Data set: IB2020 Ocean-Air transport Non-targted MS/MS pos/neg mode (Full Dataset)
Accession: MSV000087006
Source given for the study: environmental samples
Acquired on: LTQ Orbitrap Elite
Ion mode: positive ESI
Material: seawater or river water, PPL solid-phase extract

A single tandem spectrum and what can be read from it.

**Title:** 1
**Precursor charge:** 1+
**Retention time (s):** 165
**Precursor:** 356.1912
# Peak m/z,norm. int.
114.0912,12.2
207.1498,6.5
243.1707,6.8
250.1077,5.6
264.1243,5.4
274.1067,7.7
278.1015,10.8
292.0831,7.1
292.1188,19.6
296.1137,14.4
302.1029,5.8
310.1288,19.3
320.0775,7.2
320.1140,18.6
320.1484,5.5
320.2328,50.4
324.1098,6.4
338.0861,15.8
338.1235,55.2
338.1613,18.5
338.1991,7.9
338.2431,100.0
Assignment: Ion formula probably C14H30NO9+. This scan alone may not settle the call.
